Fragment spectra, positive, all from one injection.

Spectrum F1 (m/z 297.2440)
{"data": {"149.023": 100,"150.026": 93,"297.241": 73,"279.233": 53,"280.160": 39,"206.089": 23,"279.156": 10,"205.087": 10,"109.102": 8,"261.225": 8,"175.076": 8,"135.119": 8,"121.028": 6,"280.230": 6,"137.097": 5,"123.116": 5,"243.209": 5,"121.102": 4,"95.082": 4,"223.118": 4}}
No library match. No confident formula. Mass differences fit H2O to 279.233. Fragments with one fitting formula: 137.097 C9H13O+. It comes off at 0.8 min.

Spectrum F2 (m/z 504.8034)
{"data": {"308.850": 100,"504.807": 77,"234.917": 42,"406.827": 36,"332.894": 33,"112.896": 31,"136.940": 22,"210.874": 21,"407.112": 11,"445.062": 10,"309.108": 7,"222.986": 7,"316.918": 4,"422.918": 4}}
Likely inorganic or metal-containing ion. Estimated probability 0.80. It comes off at 0.5 min.

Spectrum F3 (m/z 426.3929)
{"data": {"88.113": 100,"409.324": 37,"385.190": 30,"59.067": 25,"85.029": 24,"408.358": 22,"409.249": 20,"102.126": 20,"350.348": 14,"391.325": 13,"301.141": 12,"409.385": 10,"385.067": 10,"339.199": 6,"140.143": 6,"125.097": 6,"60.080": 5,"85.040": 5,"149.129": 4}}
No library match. No confident formula. Fragments with one fitting formula: 140.143 C9H18N+, 125.097 C8H13O+, 85.029 C4H5O2+, 60.080 C3H10N+. It comes off at 1.3 min.

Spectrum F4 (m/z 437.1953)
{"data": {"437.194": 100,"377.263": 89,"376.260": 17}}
Tentative composition C24H30NaO6+. Much of the strong signal is not assigned to this ion. It comes off at 0.6 min.

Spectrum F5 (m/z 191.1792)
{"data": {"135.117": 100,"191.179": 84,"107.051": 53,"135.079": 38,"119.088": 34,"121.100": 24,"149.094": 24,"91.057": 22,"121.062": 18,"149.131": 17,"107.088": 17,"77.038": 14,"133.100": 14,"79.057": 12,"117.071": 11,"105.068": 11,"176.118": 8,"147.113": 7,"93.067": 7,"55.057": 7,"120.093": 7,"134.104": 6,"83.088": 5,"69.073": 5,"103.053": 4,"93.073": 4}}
The ion is C14H23+. This scan alone may not settle the call. It comes off at 0.9 min.

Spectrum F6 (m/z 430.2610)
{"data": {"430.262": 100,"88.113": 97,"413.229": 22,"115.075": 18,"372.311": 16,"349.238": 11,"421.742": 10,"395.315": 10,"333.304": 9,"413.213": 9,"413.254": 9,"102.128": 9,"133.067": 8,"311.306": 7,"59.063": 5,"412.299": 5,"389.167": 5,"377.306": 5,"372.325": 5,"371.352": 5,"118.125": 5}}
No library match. No confident formula. Fragments with one fitting formula: 102.128 C6H16N+, 88.113 C5H14N+. It comes off at 1.0 min.

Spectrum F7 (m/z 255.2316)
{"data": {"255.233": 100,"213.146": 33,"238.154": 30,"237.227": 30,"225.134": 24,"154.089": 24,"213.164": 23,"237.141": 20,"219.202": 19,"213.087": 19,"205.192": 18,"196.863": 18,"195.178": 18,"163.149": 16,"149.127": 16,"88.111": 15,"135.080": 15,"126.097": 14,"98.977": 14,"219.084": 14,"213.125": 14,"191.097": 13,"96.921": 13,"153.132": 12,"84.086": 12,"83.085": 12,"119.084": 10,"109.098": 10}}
Tentative composition C16H31O2+. It comes off at 0.9 min.

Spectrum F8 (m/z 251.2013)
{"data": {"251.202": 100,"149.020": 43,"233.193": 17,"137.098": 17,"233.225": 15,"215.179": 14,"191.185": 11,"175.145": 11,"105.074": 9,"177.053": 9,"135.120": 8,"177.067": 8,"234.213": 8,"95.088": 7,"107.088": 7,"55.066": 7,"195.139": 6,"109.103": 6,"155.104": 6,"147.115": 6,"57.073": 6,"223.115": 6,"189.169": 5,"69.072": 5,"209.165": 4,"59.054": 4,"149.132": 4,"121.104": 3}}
The ion is C16H27O2+. It comes off at 1.1 min.

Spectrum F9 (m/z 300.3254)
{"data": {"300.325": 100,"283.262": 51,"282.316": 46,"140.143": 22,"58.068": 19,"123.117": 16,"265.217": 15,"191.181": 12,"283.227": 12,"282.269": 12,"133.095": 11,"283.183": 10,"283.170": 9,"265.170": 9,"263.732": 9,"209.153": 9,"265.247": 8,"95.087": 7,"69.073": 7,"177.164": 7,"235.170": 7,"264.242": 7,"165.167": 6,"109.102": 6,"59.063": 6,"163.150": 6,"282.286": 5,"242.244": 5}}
Tentative composition C19H42NO+. It comes off at 1.3 min.

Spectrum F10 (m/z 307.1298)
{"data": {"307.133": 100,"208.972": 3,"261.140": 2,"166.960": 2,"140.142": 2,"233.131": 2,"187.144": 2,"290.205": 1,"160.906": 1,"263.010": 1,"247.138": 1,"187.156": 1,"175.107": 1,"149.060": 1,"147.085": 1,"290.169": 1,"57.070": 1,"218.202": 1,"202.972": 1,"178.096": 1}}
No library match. No confident formula. Mass differences fit C2H2O3 to 233.131. Fragments with one fitting formula: 57.070 C4H9+. It comes off at 0.5 min.

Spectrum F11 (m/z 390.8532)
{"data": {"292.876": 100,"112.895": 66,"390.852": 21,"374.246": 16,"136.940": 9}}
Likely inorganic or metal-containing ion. Estimated probability 0.80. It comes off at 0.4 min.

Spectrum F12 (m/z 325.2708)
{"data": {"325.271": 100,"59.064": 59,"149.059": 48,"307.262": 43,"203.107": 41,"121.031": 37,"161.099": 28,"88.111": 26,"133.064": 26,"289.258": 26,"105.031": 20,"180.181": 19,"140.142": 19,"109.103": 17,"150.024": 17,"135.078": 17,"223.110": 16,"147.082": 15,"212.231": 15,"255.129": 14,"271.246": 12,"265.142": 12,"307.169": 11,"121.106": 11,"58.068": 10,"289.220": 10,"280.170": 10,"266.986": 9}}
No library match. No confident formula. Mass differences fit H2O to 307.262. Fragments with one fitting formula: 88.111 C5H14N+. It comes off at 1.1 min.

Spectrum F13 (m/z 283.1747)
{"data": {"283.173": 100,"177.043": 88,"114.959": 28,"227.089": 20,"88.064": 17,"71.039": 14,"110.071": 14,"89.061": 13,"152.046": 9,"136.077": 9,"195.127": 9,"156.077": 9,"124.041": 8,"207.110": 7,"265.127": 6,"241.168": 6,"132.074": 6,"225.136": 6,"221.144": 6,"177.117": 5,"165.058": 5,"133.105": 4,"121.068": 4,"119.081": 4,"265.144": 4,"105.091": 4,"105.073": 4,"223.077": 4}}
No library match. No confident formula. It comes off at 0.3 min.

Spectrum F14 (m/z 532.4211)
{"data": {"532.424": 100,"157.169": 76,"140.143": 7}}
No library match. No confident formula. Fragments with one fitting formula: 157.169 C9H21N2+, 140.143 C9H18N+. It comes off at 0.6 min.

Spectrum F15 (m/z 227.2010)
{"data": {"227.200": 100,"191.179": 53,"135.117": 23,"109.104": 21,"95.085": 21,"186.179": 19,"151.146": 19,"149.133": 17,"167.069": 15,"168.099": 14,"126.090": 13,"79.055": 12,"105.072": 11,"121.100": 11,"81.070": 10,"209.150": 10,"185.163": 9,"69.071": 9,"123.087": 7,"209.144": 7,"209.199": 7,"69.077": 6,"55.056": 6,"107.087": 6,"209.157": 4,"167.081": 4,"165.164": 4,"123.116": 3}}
The ion is C14H27O2+. It comes off at 0.7 min.

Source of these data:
Organism: Mus musculus
Time: 24 weeks of age
Treatment: high-fat diet, diet reversed to control
Material: sciatic nerve
Strain: C57BL/6
Data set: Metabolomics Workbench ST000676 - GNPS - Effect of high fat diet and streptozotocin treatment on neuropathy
